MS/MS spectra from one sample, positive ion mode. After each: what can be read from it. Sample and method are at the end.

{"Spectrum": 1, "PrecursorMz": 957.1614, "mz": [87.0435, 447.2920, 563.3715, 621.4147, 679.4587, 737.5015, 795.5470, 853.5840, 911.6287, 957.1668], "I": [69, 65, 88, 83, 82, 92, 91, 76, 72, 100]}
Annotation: Fragments with one fitting formula: 87.0435 C4H7O2+. RT = 587 s

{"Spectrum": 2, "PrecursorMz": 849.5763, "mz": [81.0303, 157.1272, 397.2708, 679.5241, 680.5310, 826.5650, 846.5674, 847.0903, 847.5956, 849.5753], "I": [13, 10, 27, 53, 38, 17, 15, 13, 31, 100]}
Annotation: Unknown. RT = 588 s

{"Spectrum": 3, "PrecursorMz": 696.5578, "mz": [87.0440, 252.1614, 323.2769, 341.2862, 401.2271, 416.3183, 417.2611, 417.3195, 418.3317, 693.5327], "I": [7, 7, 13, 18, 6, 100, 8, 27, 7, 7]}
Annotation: Ion formula probably C44H74NO5+. A better scan would help confirm this. RT = 589 s

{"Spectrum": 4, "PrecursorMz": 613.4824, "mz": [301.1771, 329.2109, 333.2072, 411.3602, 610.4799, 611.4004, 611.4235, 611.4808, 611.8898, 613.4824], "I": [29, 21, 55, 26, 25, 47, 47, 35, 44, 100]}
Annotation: Ion formula probably C39H65O5+. RT = 589 s

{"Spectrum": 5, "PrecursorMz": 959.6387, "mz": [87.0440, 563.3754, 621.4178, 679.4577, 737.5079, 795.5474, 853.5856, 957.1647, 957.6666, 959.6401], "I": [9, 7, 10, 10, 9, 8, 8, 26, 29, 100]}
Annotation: Fragments with one fitting formula: 87.0440 C4H7O2+. RT = 590 s

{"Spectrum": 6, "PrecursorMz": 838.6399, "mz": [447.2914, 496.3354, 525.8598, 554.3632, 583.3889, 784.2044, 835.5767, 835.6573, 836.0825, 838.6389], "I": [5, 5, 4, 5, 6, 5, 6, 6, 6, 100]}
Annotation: Ion formula probably C46H89NNaO10+. This ion alone may not settle the call. RT = 592 s

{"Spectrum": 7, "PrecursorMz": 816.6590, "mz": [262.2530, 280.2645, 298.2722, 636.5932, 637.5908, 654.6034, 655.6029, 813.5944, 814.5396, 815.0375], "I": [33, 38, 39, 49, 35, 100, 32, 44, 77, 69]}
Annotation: Ion C46H90NO10+, likely [M+H]+ of C46H89NO10; structure open. RT = 592 s

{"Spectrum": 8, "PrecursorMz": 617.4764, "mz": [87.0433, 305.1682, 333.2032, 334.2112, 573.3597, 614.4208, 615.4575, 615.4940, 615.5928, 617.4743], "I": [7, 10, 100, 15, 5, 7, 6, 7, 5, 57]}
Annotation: Ion formula probably C38H65O6+. A better scan would help confirm this. RT = 593 s

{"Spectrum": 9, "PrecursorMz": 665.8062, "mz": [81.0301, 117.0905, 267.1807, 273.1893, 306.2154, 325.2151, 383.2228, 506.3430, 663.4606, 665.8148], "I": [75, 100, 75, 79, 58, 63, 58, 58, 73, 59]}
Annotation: Reads as inorganic or metal-containing ion. A better scan would help confirm this. RT = 594 s

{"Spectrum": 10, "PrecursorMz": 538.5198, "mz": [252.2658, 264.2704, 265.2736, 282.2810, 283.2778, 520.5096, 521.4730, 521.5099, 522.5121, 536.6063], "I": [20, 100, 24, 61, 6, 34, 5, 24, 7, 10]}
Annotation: Composition C34H68NO3+; not identified further. A better scan would help confirm this. RT = 594 s

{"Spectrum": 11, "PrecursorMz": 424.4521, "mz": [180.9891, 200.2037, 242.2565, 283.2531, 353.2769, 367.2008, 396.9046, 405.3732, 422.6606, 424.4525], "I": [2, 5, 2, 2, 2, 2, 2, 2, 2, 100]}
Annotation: Ion formula probably C28H58NO+. A better scan would help confirm this. RT = 595 s

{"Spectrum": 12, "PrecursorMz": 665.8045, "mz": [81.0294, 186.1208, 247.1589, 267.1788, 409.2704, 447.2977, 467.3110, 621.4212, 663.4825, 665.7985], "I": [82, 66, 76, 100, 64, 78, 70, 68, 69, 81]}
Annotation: Reads as inorganic or metal-containing ion. A better scan would help confirm this. RT = 595 s

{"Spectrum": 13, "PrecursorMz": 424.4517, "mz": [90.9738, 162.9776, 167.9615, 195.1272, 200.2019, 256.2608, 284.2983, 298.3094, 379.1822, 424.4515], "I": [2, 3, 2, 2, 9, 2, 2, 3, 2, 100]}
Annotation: Ion formula probably C28H58NO+. A better scan would help confirm this. RT = 595 s

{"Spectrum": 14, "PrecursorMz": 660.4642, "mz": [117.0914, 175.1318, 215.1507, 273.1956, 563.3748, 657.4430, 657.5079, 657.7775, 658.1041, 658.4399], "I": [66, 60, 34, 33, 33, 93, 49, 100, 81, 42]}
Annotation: Fragments with one fitting formula: 117.0914 C6H13O2+. RT = 595 s

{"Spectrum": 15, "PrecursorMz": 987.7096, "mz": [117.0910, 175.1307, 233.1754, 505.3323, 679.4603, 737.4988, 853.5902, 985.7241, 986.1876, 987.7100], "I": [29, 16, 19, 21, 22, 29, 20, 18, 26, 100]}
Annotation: Fragments with one fitting formula: 117.0910 C6H13O2+. RT = 597 s

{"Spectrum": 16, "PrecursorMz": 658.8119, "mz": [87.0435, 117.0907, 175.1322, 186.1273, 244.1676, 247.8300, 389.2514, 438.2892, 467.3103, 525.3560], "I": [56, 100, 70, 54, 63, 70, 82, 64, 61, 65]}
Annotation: Fragments with one fitting formula: 117.0907 C6H13O2+, 87.0435 C4H7O2+. RT = 599 s

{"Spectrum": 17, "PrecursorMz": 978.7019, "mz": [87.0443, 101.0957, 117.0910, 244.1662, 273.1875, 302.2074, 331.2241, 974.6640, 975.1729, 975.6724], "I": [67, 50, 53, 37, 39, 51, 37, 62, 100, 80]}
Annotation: Fragments with one fitting formula: 117.0910 C6H13O2+, 101.0957 C6H13O+, 87.0443 C4H7O2+. RT = 600 s

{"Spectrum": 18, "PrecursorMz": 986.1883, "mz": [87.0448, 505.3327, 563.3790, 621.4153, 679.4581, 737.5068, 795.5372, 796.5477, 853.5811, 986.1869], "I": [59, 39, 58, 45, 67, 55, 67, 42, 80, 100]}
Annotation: No annotation. RT = 601 s

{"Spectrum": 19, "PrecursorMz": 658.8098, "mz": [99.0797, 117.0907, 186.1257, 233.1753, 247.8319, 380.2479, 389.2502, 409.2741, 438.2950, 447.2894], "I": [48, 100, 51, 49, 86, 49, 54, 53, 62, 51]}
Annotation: Fragments with one fitting formula: 117.0907 C6H13O2+. RT = 602 s

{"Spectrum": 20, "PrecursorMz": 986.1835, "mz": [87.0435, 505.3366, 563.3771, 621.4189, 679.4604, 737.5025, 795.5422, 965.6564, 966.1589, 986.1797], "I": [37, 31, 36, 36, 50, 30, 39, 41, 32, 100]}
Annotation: Fragments with one fitting formula: 87.0435 C4H7O2+. RT = 602 s

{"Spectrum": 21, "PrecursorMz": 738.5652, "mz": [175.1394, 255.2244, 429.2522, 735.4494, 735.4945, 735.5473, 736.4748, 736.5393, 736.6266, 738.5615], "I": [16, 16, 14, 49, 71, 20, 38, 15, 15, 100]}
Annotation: Ion formula probably C44H77NNaO6+. This ion alone may not settle the call. RT = 603 s

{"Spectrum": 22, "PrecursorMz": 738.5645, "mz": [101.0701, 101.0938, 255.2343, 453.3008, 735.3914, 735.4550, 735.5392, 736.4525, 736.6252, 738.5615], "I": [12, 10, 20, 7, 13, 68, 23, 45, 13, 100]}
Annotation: Ion formula probably C44H77NNaO6+. This ion alone may not settle the call. RT = 604 s

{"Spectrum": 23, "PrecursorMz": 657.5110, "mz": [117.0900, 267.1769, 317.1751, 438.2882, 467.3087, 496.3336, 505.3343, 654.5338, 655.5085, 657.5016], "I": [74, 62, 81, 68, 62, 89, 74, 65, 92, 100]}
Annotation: Unassigned. RT = 604 s

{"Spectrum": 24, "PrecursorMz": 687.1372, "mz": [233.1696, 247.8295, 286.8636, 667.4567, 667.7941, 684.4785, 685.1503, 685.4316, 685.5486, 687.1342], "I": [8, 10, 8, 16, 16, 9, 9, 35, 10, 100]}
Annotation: No confident match or formula. RT = 606 s

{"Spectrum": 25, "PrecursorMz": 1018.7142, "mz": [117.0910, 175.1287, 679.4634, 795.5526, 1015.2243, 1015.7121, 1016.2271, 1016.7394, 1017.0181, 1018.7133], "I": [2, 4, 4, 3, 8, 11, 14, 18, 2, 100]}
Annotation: Fragments with one fitting formula: 117.0910 C6H13O2+. RT = 609 s

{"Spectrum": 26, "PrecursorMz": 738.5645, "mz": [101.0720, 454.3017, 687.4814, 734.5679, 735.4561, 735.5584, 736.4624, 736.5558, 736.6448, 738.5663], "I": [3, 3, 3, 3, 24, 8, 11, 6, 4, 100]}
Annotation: Composition C44H77NNaO6+; not identified further. This ion alone may not settle the call. RT = 610 s

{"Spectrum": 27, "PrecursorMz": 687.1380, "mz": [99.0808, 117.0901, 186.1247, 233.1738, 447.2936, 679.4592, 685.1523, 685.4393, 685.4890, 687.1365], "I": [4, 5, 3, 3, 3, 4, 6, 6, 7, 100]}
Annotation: Fragments with one fitting formula: 99.0808 C6H11O+. RT = 612 s

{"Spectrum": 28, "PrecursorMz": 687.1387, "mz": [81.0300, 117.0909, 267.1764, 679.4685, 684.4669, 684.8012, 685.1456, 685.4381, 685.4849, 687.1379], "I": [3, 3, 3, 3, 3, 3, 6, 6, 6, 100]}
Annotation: Fragments with one fitting formula: 117.0909 C6H13O2+. RT = 613 s

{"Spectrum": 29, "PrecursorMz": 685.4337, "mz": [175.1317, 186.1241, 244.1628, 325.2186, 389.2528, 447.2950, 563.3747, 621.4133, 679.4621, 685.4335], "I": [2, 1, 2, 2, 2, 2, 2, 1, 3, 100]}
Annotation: Ion formula probably C42H63NaO4P+. This ion alone may not settle the call. RT = 615 s

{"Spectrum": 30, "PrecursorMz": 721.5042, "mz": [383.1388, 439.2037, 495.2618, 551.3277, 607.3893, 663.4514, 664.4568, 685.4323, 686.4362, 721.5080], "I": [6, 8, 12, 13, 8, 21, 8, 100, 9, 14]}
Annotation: Ion formula probably C44H70N2O4P+. This ion alone may not settle the call. Much of the strong signal is not assigned to this ion. RT = 616 s

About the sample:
Sample origin: Homo sapiens
MS platform: maXis
Sample: material: feces
Data set: Danone fermentation study
